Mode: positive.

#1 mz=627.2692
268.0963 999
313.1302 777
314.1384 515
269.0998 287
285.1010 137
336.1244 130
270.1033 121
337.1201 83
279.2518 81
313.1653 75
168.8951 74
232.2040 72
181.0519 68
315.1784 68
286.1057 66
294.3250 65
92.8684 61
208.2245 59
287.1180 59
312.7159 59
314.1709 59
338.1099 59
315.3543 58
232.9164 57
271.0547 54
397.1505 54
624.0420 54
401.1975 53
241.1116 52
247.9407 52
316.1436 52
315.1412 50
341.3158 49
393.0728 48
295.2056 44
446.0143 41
[2M+H]+ of C18H19NO4; best candidate, uncertain: Coumarin 314, CCOC(=O)c1cc2cc3c4c(c2oc1=O)CCCN4CCC3. This ion alone may not settle the call. Confidence 0.54. Eluted at 355 s.
Assigned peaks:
- m/z 268.0963 C16H14NO3+
- m/z 285.1010 C19H13N2O+
- m/z 287.1180 C19H15N2O+
- m/z 295.2056 C21H27O+
- m/z 313.1302 C15H21O7+
- m/z 313.1653 C16H25O6+
- m/z 314.1384 C18H20NO4+
- m/z 336.1244 C20H18NO4+
- m/z 401.1975 C23H29O6+

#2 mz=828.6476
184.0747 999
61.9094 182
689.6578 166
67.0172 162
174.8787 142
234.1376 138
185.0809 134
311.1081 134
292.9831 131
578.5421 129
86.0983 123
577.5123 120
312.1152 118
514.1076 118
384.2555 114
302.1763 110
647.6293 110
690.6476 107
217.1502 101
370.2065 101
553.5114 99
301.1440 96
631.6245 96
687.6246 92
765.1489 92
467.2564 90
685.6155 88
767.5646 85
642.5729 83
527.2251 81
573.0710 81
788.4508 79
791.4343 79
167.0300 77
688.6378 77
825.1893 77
Tentative composition C47H91NO8P+. Class: Glycerophospholipids. Confidence 0.74. Eluted at 438 s.
Assigned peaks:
- m/z 67.0172 C4H3O+
- m/z 301.1440 C18H21O4+
- m/z 302.1763 C18H24NO3+
- m/z 384.2555 C24H34NO3+
- m/z 685.6155 C45H81O4+ loss of C2H10NO4P
- m/z 688.6378 C41H87NO4P+ loss of C6H4O4

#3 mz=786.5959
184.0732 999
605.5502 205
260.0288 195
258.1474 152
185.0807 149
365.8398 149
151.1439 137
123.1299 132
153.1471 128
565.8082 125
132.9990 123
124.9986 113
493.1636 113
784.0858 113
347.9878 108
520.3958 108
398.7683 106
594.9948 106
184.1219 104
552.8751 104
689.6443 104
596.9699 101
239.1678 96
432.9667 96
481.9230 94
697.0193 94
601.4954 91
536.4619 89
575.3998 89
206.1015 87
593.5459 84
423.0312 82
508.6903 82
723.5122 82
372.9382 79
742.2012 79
Tentative composition C44H85NO8P+. Much of the strong signal is not assigned to this ion. Eluted at 411 s.

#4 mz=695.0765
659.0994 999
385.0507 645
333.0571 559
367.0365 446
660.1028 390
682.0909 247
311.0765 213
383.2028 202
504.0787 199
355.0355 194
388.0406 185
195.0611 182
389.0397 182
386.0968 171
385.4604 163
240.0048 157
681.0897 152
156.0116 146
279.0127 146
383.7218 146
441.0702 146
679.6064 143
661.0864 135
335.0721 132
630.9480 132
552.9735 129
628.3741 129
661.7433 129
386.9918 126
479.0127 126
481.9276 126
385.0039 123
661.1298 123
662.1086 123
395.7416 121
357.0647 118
Neutral losses: H2S to 661.0864, HCl to 659.0994. Eluted at 260 s.

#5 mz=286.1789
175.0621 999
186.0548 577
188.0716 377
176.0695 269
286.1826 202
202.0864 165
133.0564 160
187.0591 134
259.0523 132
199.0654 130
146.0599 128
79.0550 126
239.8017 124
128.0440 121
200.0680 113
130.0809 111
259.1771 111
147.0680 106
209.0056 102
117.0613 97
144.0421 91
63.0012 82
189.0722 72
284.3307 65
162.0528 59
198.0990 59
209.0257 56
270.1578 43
Tentative composition C18H24NO2+. Confidence 0.66. Eluted at 478 s.
Assigned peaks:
- m/z 79.0550 C6H7+
- m/z 146.0599 C9H8NO+ loss of C9H16O
- m/z 176.0695 C10H10NO2+ loss of C8H14
- m/z 186.0548 C11H8NO2+ loss of C7H16
- m/z 188.0716 C11H10NO2+ loss of C7H14
- m/z 202.0864 C12H12NO2+ loss of C6H12
- m/z 286.1826 precursor
Possible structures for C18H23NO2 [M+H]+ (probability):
- 1-hydroxy-2-(non-1-en-1-yl)quinolin-4-one, CCCCCCCC=Cc1cc(=O)c2ccccc2n1O 0.13
- 1-hydroxy-2-[(E)-non-2-enyl]quinolin-4-one, CCCCCCC=CCc1cc(=O)c2ccccc2n1O 0.04
- not listed 0.83

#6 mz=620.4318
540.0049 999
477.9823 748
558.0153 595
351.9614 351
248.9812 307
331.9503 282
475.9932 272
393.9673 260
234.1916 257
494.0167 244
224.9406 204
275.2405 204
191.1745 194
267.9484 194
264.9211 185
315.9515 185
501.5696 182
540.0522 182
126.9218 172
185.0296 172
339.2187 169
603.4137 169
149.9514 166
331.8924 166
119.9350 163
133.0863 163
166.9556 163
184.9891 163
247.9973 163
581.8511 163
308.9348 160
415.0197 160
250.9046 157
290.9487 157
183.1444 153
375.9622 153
Tentative composition C32H62NO10+. This scan alone may not settle the call. Much of the strong signal is not assigned to this ion. Eluted at 416 s.

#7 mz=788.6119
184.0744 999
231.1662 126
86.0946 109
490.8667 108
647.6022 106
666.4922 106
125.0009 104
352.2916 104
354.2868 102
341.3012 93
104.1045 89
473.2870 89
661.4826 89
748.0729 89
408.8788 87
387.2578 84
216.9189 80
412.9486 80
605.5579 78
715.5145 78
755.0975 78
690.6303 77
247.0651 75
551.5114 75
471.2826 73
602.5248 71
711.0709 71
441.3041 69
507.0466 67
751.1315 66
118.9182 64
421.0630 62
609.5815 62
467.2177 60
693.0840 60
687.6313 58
Likely the lipid PC 36:1 (C44H86NO8P, [M+H]+). Confidence 0.70. Eluted at 425 s.
Assigned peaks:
- m/z 125.0009 C2H6O4P+
- m/z 602.5248 C35H73NO4P+ loss of C9H14O4
- m/z 609.5815 C39H77O4+ loss of C5H10NO4P
- m/z 647.6022 C42H79O4+ loss of C2H8NO4P
- m/z 661.4826 C36H70O8P+ loss of C8H17N

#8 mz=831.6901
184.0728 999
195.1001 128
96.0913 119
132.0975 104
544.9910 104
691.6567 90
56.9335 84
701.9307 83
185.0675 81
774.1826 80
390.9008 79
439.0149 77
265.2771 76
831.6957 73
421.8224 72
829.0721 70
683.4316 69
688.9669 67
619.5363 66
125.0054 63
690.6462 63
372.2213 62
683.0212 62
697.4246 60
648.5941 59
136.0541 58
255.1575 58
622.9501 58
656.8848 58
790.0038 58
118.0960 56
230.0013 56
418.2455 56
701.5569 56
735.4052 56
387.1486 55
Likely the lipid SM 42:0;O4 (C47H97N2O8P, [M+H-H2O]+). This scan alone may not settle the call. Confidence 0.70. Eluted at 417 s.
Assigned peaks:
- m/z 184.0728 C5H15NO4P+
- m/z 185.0675 C4H14N2O4P+
- m/z 195.1001 C11H15O3+
- m/z 255.1575 C14H23O4+
- m/z 648.5941 C41H78NO4+ loss of C6H18NO3P
- m/z 701.5569 C39H78N2O6P+ loss of C8H18O
- m/z 831.6957 precursor

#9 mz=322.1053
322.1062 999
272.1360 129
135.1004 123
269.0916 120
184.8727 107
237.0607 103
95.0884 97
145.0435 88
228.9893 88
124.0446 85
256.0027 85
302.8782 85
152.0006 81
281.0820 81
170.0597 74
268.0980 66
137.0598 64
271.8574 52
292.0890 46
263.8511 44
Ion formula C17H17NNaO4+; adduct and structure open. This ion alone may not settle the call. Eluted at 329 s.

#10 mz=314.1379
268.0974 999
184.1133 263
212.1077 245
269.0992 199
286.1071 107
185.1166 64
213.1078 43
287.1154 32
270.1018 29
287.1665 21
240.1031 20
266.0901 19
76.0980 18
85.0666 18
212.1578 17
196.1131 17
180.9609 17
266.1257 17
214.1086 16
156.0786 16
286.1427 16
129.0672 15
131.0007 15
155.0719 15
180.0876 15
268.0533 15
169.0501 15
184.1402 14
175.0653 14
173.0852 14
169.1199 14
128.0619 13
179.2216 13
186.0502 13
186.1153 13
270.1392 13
[M+H]+ of C18H19NO4, probably Coumarin 314, CCOC(=O)c1cc2cc3c4c(c2oc1=O)CCCN4CCC3. Class: Coumarins and derivatives. Confidence 0.86. Eluted at 352 s.
Assigned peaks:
- m/z 184.1133 C13H14N+ loss of C5H6O4
- m/z 212.1077 C14H14NO+ loss of C4H6O3
- m/z 268.0974 C16H14NO3+ loss of C2H6O
- m/z 286.1071 C16H16NO4+ loss of C2H4
Possible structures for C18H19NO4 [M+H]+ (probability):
- Coumarin 314, CCOC(=O)c1cc2cc3c4c(c2oc1=O)CCCN4CCC3 0.86
- not listed 0.14

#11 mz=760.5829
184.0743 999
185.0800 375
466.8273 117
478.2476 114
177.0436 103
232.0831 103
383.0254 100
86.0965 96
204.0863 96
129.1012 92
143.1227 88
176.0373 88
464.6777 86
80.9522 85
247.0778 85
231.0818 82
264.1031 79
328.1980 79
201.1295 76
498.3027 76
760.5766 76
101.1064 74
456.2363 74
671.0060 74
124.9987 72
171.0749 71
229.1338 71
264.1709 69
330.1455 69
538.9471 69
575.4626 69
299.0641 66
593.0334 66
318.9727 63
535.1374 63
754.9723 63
Likely the lipid PC 34:1 (C42H82NO8P, [M+H]+). Confidence 0.74. Eluted at 418 s.
Assigned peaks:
- m/z 86.0965 C5H12N+
- m/z 124.9987 C2H6O4P+
- m/z 204.0863 C8H14NO5+
- m/z 231.0818 C17H11O+
- m/z 264.1709 C12H27NO3P+
- m/z 330.1455 C15H25NO5P+
- m/z 760.5766 precursor

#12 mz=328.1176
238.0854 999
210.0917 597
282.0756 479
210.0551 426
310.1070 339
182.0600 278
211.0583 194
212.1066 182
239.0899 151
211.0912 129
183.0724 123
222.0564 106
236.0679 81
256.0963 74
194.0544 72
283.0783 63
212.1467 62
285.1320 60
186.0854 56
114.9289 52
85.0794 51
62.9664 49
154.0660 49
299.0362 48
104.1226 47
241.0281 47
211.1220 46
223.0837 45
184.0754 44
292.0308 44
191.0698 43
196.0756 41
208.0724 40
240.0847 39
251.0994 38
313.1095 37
Likely formula C18H17NO5 ([M+H]+, ion C18H18NO5+). Confidence 0.90. Eluted at 189 s.
Assigned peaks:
- m/z 154.0660 C11H8N+ loss of C7H10O5
- m/z 182.0600 C12H8NO+ loss of C6H10O4
- m/z 191.0698 C11H11O3+ loss of C7H7NO2
- m/z 196.0756 C13H10NO+ loss of C5H8O4
- m/z 210.0551 C13H8NO2+ loss of C5H10O3
- m/z 210.0917 C14H12NO+ loss of C4H6O4
- m/z 212.1066 C14H14NO+ loss of C4H4O4
- m/z 222.0564 C14H8NO2+ loss of C4H10O3
- m/z 238.0854 C15H12NO2+ loss of C3H6O3
- m/z 256.0963 C15H14NO3+ loss of C3H4O2
- m/z 282.0756 C16H12NO4+ loss of C2H6O
- m/z 310.1070 C18H16NO4+ loss of H2O

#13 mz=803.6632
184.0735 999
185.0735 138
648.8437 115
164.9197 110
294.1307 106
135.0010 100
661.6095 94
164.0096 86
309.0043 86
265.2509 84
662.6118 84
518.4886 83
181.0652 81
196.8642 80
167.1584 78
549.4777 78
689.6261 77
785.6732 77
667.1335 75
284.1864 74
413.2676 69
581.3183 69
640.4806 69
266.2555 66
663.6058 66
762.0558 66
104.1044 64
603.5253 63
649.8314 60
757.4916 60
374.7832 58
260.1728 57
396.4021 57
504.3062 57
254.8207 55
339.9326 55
Likely the lipid SM 40:1;O3 (C45H91N2O7P, [M+H]+). Confidence 0.74. Eluted at 456 s.
Assigned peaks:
- m/z 164.0096 C4H7NO4P+
- m/z 181.0652 C13H9O+
- m/z 184.0735 C5H15NO4P+
- m/z 265.2509 C18H33O+
- m/z 284.1864 C15H26NO4+
- m/z 549.4777 C30H66N2O4P+
- m/z 603.5253 C34H72N2O4P+
- m/z 662.6118 C42H80NO4+ loss of C3H12NO3P

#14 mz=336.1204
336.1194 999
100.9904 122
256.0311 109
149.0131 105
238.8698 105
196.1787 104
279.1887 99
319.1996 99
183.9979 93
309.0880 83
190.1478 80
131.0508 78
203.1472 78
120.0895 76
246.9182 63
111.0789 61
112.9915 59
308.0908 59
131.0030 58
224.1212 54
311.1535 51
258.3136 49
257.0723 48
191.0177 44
Ion formula C18H19NNaO4+; adduct and structure open. This scan alone may not settle the call. Eluted at 352 s.

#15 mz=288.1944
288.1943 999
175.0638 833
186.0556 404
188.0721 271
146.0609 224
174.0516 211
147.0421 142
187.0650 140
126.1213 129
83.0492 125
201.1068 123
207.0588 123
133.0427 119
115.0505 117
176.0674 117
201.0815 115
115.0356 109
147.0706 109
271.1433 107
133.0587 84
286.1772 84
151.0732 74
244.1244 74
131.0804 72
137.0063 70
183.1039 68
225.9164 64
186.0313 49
Tentative composition C18H26NO2+. Eluted at 473 s.

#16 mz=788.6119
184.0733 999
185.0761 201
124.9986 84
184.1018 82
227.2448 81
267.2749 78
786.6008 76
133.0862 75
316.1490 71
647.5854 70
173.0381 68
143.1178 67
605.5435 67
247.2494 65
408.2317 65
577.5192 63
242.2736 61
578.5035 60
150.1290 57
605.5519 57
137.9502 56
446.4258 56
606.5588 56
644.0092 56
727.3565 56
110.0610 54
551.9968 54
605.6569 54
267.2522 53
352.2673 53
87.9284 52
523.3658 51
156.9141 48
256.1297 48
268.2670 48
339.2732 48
Tentative composition C44H87NO8P+. Class: Glycerophospholipids. Confidence 0.74. Eluted at 451 s.
Assigned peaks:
- m/z 110.0610 C6H8NO+
- m/z 124.9986 C2H6O4P+
- m/z 150.1290 C10H16N+
- m/z 184.0733 C5H15NO4P+
- m/z 256.1297 C9H23NO5P+
- m/z 577.5192 C37H69O4+
- m/z 605.5519 C39H73O4+ loss of C5H14NO4P
- m/z 605.6569 C42H85O+ loss of C2H2NO7P

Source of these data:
MS platform: maXis
Preparation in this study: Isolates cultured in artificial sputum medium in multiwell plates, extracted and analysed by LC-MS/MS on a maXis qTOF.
Run details: run type: pooled QC
Data set: CF Strains ASM Media
Tags: Cystic Fibrosis, isolates, pathogen
MassIVE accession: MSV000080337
